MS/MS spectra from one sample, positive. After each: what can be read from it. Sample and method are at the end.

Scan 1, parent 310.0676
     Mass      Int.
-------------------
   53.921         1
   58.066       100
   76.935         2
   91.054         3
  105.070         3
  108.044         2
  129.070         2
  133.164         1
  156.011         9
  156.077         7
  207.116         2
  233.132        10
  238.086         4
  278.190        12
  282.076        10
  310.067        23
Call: Tentative formulas, best first: C15H11F3NO3+, score 0.21; C15H13NNaO5+, score 0.14. Fragments with one fitting formula: 58.066 C3H8N+. tR 254 s.

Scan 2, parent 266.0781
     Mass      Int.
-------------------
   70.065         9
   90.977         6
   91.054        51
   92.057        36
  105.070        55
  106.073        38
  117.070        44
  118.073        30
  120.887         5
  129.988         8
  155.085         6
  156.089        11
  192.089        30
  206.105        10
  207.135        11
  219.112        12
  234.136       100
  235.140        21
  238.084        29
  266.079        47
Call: Neutral losses: CO to 238.084. Fragments with one fitting formula: 155.085 C12H11+, 117.070 C9H9+, 105.070 C8H9+, 91.054 C7H7+, 70.065 C4H8N+. Commonly read as 91.054 (benzyl or tropylium), though other structures fit. tR 255 s.

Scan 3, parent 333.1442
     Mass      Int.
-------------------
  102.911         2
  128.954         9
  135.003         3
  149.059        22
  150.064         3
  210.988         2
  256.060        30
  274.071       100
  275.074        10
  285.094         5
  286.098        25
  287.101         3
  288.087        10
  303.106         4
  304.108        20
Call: Tentative formulas, best first: C17H21N2O5+, score 0.65. If right, neutral C17H20N2O5, [M+H]+. Assuming C17H21N2O5+: peaks explained: 288.087 C15H14NO5+, 274.071 C14H12NO5+, 256.060 C14H10NO4+, 149.059 C9H9O2+. Neutral losses: C2H7N to 288.087, C3H9N to 274.071. tR 255 s.

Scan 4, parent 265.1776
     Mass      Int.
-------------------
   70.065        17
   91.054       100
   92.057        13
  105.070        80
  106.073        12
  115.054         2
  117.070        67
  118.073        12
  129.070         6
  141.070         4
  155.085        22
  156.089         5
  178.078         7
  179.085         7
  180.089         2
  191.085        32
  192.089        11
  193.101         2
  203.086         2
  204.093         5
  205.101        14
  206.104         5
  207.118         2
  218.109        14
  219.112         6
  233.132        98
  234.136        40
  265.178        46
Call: Tentative composition C19H22N+. What was isolated is the M+1 isotope of that ion. tR 256 s.

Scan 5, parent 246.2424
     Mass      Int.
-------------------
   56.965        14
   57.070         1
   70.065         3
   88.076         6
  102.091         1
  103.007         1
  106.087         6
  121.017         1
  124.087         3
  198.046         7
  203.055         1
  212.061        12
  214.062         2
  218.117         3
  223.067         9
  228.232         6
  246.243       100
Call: Ion formula C14H32NO2+; adduct and structure open. tR 256 s.

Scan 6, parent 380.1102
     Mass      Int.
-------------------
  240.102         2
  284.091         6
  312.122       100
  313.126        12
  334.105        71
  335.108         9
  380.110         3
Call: Likely formula C19H19NO6 ([M+Na]+, ion C19H19NNaO6+). Another ion of the same compound would help confirm this. tR 257 s.
Fragment ions: 284.091 C16H14NO4+; 334.105 C18H17NNaO4+; 380.110 C19H19NNaO6+ (precursor)

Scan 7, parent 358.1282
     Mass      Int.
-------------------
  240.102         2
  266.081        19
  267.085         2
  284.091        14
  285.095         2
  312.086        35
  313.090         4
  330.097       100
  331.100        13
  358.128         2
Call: Likely formula C19H19NO6 ([M+H]+, ion C19H20NO6+). tR 258 s.
Fragment ions: 266.081 C16H12NO3+; 284.091 C16H14NO4+; 312.086 C17H14NO5+; 330.097 C17H16NO6+; 358.128 C19H20NO6+ (precursor)
Chance of each structure for C19H19NO6 [M+H]+: 10% CCOC(=O)c1cn2c(cc1=O)-c1cc3c(cc1CC2)OCC(O)CO3; 90% none of these

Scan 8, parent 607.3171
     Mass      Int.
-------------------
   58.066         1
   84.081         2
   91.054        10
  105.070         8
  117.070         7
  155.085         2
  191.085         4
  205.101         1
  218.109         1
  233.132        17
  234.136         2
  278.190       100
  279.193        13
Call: Fragments with one fitting formula: 117.070 C9H9+, 105.070 C8H9+, 91.054 C7H7+. tR 260 s.

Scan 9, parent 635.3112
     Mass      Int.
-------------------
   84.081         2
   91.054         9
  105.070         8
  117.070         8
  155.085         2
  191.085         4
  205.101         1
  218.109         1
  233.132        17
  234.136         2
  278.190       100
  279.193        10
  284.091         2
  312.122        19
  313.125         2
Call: Fragments with one fitting formula: 117.070 C9H9+, 105.070 C8H9+, 91.054 C7H7+. tR 261 s.

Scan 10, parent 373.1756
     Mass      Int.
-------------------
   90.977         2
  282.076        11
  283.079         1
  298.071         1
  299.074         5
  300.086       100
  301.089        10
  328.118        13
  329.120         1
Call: Tentative formulas, best first: C20H25N2O5+, score 0.34. Neutral losses: C2H7N to 328.118. tR 264 s.

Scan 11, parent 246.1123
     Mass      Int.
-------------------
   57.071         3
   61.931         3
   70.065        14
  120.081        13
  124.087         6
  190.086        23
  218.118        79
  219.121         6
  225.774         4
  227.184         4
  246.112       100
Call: Tentative composition C14H16NO3+. tR 267 s.
Fragment ions: 70.065 C4H8N+; 120.081 C8H10N+; 190.086 C11H12NO2+; 218.118 C13H16NO2+; 246.112 C14H16NO3+ (precursor)

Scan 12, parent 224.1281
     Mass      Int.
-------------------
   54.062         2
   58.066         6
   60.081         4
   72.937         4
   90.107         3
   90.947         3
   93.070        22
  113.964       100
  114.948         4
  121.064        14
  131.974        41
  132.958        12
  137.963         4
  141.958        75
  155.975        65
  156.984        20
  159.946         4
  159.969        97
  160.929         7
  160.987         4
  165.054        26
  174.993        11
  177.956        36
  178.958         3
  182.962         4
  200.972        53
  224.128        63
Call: Tentative composition C12H18NO3+. The call may need more than this one scan. Much of the strong signal is not assigned to this ion. tR 273 s.

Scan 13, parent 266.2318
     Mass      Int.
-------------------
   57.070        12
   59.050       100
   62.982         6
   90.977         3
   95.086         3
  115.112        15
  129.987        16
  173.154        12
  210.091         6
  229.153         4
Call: Tentatively Tri(propylene glycol) butyl ether, CCCCOCC(C)OCC(C)OCC(C)O or a related isomer (C13H28O4, [M+NH4]+). Likely class: Organooxygen compounds. tR 276 s.
Fragment ions: 57.070 C4H9+; 59.050 C3H7O+; 115.112 C7H15O+; 173.154 C10H21O2+
Chance of each structure for C13H28O4 [M+NH4]+: 36% Tri(propylene glycol) butyl ether, CCCCOCC(C)OCC(C)OCC(C)O; 14% 3-[3-(3-butoxypropoxy)propoxy]propan-1-ol, CCCCOCCCOCCCOCCCO; 50% none of these

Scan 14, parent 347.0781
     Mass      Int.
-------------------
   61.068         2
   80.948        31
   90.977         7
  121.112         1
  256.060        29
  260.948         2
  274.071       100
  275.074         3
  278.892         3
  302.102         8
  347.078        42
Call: Ion formula C13H16N4NaO4S+; adduct and structure open. Another ion of the same compound would help confirm this. tR 278 s.

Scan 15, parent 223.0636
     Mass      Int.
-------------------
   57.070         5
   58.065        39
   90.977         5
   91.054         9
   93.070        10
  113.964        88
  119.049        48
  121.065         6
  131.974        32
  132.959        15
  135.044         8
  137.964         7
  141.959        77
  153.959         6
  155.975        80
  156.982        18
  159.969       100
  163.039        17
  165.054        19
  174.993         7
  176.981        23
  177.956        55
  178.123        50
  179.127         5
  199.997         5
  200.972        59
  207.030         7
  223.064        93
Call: Fragments with one fitting formula: 93.070 C7H9+, 91.054 C7H7+, 58.065 C3H8N+, 57.070 C4H9+. tR 278 s.

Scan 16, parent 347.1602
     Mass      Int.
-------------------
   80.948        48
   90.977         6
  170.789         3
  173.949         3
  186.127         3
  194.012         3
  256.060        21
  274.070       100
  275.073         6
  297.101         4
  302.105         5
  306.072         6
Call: Tentative composition C18H23N2O5+. Another ion of the same compound would help confirm this. tR 279 s.
Fragment ions: 274.070 C14H12NO5+

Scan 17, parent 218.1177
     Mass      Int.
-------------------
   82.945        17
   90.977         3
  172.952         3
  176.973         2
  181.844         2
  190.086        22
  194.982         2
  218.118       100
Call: Likely formula C13H15NO2 ([M+H]+, ion C13H16NO2+). tR 280 s.

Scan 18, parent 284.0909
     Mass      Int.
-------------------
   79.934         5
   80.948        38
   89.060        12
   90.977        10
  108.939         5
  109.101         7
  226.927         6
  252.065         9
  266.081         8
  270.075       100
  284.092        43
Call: Likely formula C16H13NO4 ([M+H]+, ion C16H14NO4+). tR 282 s.
Fragment ions: 252.065 C15H10NO3+; 266.081 C16H12NO3+; 270.075 C15H12NO4+; 284.092 C16H14NO4+ (precursor)

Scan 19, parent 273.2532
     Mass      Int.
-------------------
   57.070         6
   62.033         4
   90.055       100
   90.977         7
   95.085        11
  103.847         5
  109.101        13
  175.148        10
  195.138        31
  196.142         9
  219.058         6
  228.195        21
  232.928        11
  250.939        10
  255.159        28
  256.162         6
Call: Neutral losses: C2H7N to 228.195. Fragments with one fitting formula: 95.085 C7H11+, 90.055 C3H8NO2+, 57.070 C4H9+. tR 287 s.

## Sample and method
MS platform: Q Exactive
Run details: method: C18 RP UHPLC positive, Q Exactive; run type: standard; material: standard mix
Data set: Neurogerm Core buffer-stored samples.
MassIVE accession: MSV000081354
